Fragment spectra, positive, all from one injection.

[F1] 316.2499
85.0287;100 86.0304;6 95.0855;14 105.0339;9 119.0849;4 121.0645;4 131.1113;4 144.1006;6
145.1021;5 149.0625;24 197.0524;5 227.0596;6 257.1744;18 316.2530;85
Formula candidates: C17H34NO4+ (score 0.36, explains 43%). Fragments with one fitting formula: 95.0855 C7H11+, 85.0287 C4H5O2+. Retention 3.7 min.

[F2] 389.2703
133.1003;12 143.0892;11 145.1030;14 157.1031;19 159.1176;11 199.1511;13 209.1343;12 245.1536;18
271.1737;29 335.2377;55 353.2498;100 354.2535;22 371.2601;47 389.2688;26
[M+H-H2O]+ of C24H38O5; best candidate, uncertain: 7-Ketodeoxycholic acid, CC(CCC(=O)O)C1CCC2C3C(=O)CC4CC(O)CCC4(C)C3CC(O)C12C. Confidence 0.69. Retention 3.7 min.
Structure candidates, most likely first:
7-Ketodeoxycholic acid, CC(CCC(=O)O)C1CCC2C3C(=O)CC4CC(O)CCC4(C)C3CC(O)C12C as [M+H-H2O]+: 0.69
CC(CCC(=O)O)C1CCC2C3=CCC4CC(O)CCC4(C)C3=CC(O)C21C as [M+H]+: 0.04
none of these: 0.27
Assigned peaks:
145.1030 C11H13+
157.1031 C12H13+
159.1176 C12H15+
209.1343 C16H17+
335.2377 C24H31O+ loss of 3 H2O
353.2498 C24H33O2+ loss of 2 H2O
371.2601 C24H35O3+ loss of H2O
389.2688 C24H37O4+ precursor

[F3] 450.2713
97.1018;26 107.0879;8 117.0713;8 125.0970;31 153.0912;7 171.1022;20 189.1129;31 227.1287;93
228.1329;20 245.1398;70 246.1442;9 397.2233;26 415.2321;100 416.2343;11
Composition C21H40NO9+; not identified further. Likely class: Glycerolipids. Confidence 1.00. Retention 3.7 min.
Assigned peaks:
97.1018 C7H13+
117.0713 C9H9+
125.0970 C8H13O+
153.0912 C9H13O2+
171.1022 C9H15O3+
189.1129 C9H17O4+
227.1287 C12H19O4+
245.1398 C12H21O5+
397.2233 C21H33O7+ loss of 2 H2O + NH3

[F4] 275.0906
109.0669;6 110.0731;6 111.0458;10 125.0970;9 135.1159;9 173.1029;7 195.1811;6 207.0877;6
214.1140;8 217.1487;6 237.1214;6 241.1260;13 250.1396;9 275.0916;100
Composition C13H16NaO5+; not identified further. This ion alone may not settle the call. Retention 3.7 min.

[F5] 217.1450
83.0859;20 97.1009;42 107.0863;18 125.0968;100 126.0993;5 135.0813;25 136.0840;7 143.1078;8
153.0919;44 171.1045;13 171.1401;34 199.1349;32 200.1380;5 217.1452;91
[M+H]+ of C11H20O4; a weak lead is azelaic acid monoethyl ester, CCOC(=O)CCCCCCCC(=O)O or something close to it. Confidence 0.51. Retention 3.7 min.
Structure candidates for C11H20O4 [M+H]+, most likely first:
azelaic acid monoethyl ester, CCOC(=O)CCCCCCCC(=O)O: 0.33
Undecanedioic acid, O=C(O)CCCCCCCCCC(=O)O: 0.03
none of these: 0.64
Assigned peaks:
83.0859 C6H11+
97.1009 C7H13+
107.0863 C8H11+
125.0968 C8H13O+ loss of C3H8O3
135.0813 C9H11O+ loss of C2H10O3
143.1078 C8H15O2+ loss of C3H6O2
153.0919 C9H13O2+ loss of C2H8O2
199.1349 C11H19O3+ loss of H2O
217.1452 C11H21O4+ precursor

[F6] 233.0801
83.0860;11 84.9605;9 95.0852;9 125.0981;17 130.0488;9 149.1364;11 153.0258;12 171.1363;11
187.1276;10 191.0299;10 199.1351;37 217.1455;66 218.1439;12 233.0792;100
Ion formula probably C11H14NaO4+. A better scan would help confirm this. Some main peaks are unassigned, so the spectrum may be mixed. Retention 3.7 min.

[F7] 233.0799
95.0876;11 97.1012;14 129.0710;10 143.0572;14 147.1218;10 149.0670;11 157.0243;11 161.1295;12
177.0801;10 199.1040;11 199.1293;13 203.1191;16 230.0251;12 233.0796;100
Ion formula probably C11H14NaO4+. A better scan would help confirm this. Retention 3.7 min.

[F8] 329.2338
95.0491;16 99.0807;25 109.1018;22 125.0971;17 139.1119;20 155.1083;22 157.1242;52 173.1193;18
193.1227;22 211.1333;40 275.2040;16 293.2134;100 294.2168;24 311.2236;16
Ion C18H33O5+, likely [M+H]+ of C18H32O5; structure open. Confidence 0.74. Retention 3.8 min.
Assigned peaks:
95.0491 C6H7O+
99.0807 C6H11O+
109.1018 C8H13+
125.0971 C8H13O+
139.1119 C9H15O+
155.1083 C9H15O2+
157.1242 C9H17O2+
211.1333 C12H19O3+
293.2134 C18H29O3+ loss of 2 H2O
311.2236 C18H31O4+ loss of H2O

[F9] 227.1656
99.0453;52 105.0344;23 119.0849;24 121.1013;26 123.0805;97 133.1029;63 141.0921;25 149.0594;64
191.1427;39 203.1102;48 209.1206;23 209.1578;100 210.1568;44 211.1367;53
Ion formula probably C13H23O3+. Some main peaks are unassigned, so the spectrum may be mixed. Retention 3.8 min.

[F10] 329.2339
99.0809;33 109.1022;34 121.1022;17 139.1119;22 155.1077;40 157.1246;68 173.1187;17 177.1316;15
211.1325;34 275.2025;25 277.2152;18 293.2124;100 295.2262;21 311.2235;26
Ion C18H33O5+, likely [M+H]+ of C18H32O5; structure open. Confidence 0.81. Retention 3.8 min.
Assigned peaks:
99.0809 C6H11O+
109.1022 C8H13+
121.1022 C9H13+
139.1119 C9H15O+
155.1077 C9H15O2+
173.1187 C9H17O3+
275.2025 C18H27O2+ loss of 3 H2O
293.2124 C18H29O3+ loss of 2 H2O
311.2235 C18H31O4+ loss of H2O

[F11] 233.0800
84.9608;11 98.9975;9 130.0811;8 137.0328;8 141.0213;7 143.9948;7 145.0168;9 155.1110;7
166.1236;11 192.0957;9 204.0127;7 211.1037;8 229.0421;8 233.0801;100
Ion formula probably C11H14NaO4+. A better scan would help confirm this. Retention 3.8 min.

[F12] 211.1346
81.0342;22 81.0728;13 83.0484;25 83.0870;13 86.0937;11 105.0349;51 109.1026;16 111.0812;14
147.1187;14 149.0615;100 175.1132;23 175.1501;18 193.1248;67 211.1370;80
Precursor loses H2O to 193.1248, 2 H2O to 175.1132, CH2O2 + H2O to 147.1187. Fragments with one fitting formula: 111.0812 C7H11O+, 109.1026 C8H13+, 81.0342 C5H5O+. Retention 3.8 min.

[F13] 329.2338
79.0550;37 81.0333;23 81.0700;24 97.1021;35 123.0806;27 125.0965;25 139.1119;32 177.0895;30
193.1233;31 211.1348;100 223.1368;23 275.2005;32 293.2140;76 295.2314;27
Ion C18H33O5+, likely [M+H]+ of C18H32O5; structure open. Confidence 0.78. Retention 3.8 min.
Assigned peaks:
79.0550 C6H7+
81.0333 C5H5O+
81.0700 C6H9+
97.1021 C7H13+
123.0806 C8H11O+
125.0965 C8H13O+
139.1119 C9H15O+
211.1348 C12H19O3+
293.2140 C18H29O3+ loss of 2 H2O

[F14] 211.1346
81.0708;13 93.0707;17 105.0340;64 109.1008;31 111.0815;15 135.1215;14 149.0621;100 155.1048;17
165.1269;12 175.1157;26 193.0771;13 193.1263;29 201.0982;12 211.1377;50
Ion formula probably C12H19O3+. Retention 3.8 min.

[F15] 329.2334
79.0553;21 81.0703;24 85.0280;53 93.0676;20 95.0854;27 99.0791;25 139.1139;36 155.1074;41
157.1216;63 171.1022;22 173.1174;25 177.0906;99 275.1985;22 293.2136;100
Ion formula probably C18H33O5+. Retention 3.8 min.

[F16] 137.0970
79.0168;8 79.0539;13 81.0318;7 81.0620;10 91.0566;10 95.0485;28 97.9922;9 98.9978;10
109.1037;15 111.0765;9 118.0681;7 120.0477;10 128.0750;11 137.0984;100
Ion C9H13O+, likely [M+H]+ of C9H12O; structure open. Retention 3.8 min.

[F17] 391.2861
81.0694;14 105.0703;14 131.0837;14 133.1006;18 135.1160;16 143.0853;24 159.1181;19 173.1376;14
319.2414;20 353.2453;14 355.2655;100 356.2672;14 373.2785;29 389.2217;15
Composition C24H39O4+; not identified further. Retention 3.9 min.

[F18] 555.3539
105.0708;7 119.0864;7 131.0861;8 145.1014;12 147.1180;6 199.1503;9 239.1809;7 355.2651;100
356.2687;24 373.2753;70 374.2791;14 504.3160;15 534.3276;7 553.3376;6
Ion formula probably C30H51O9+. Retention 3.9 min.

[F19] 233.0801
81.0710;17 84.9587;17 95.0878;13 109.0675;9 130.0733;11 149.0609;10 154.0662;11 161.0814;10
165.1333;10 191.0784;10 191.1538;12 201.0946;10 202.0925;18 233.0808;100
Ion formula probably C11H14NaO4+. This ion alone may not settle the call. Retention 3.9 min.

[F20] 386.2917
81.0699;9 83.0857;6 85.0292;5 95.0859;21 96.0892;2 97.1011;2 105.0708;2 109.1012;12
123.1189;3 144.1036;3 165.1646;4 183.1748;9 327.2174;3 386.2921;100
Ion C21H40NO5+, likely [M+H]+ of C21H39NO5; structure open. Confidence 0.83. Retention 4.0 min.
Assigned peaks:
81.0699 C6H9+
83.0857 C6H11+
85.0292 C4H5O2+
95.0859 C7H11+
97.1011 C7H13+
105.0708 C8H9+
109.1012 C8H13+
144.1036 C7H14NO2+
165.1646 C12H21+
183.1748 C12H23O+
327.2174 C18H31O5+ loss of C3H9N
386.2921 C21H40NO5+ precursor

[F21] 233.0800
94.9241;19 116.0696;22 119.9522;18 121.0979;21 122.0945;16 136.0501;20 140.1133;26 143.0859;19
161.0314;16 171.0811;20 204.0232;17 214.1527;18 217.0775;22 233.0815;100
Fragments with one fitting formula: 143.0859 C11H11+, 121.0979 C4H13N2O2+. Retention 4.0 min.

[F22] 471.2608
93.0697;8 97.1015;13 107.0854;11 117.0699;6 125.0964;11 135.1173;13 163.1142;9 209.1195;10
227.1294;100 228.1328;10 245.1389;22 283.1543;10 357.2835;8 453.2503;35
Ion C24H39O9+, likely [M+H]+ of C24H38O9; structure open. Confidence 0.79. Retention 4.1 min.
Assigned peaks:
93.0697 C7H9+
97.1015 C7H13+
107.0854 C8H11+
117.0699 C9H9+
125.0964 C8H13O+
135.1173 C10H15+
209.1195 C12H17O3+
227.1294 C12H19O4+
245.1389 C12H21O5+
283.1543 C15H23O5+
453.2503 C24H37O8+ loss of H2O

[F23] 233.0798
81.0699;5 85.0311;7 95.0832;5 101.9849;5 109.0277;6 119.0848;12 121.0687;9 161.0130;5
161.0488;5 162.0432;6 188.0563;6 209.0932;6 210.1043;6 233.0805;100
Ion formula probably C11H14NaO4+. Retention 4.1 min.

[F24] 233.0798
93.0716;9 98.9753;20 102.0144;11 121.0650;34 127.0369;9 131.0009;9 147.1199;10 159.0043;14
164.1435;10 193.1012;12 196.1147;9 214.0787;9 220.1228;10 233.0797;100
Ion formula probably C11H14NaO4+. Retention 4.1 min.

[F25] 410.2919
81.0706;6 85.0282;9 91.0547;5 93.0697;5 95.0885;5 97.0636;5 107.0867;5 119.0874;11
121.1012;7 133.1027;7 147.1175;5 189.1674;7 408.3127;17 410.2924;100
Ion formula probably C23H40NO5+. Retention 4.1 min.

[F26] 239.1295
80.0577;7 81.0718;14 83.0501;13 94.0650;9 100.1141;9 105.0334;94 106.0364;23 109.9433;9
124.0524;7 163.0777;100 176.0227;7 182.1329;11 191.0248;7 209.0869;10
Composition C13H19O4+; not identified further. A better scan would help confirm this. Some main peaks are unassigned, so the spectrum may be mixed. Retention 4.1 min.

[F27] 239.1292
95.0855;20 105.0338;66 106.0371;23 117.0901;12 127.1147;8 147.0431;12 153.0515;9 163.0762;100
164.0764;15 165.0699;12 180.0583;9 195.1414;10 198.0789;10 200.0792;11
Ion C13H19O4+, likely [M+H]+ of C13H18O4; structure open. Confidence 0.87. Retention 4.1 min.
Structure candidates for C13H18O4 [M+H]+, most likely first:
1-(2-hydroxypropoxy)propan-2-yl benzoate, CC(O)COCC(C)OC(=O)c1ccccc1: 0.31
none of these: 0.69
Assigned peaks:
95.0855 C7H11+
105.0338 C7H5O+
163.0762 C10H11O2+ loss of C3H8O2

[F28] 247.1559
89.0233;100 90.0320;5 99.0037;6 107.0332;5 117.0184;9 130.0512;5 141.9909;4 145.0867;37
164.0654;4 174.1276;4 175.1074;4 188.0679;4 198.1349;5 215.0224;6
Ion C12H23O5+, likely [M+H]+ of C12H22O5; structure open. A better scan would help confirm this. Confidence 0.87. Retention 4.1 min.
Structure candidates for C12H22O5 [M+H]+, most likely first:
butyl 2-(2-butoxy-2-oxoethoxy)acetate, CCCCOC(=O)COCC(=O)OCCCC: 0.18
dibutyl (s)-malate, CCCCOC(=O)CC(O)C(=O)OCCCC: 0.09
none of these: 0.73
Assigned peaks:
89.0233 C3H5O3+
117.0184 C4H5O4+
145.0867 C7H13O3+

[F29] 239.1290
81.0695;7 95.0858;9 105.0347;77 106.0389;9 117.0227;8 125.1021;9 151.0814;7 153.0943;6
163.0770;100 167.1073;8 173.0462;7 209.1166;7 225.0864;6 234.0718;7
Ion C13H19O4+, likely [M+H]+ of C13H18O4; structure open. Confidence 0.81. Retention 4.1 min.
Assigned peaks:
81.0695 C6H9+
95.0858 C7H11+
105.0347 C7H5O+
163.0770 C10H11O2+ loss of C3H8O2
167.1073 C10H15O2+ loss of C3H4O2

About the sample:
Species: Homo sapiens
Mass spectrometer: maXis
Treatment: antibiotic use: Never
Extract: 90% ethanol
Material: stool
Cesarean delivery: No
Clinical group: rotavirus vaccine responder
Study: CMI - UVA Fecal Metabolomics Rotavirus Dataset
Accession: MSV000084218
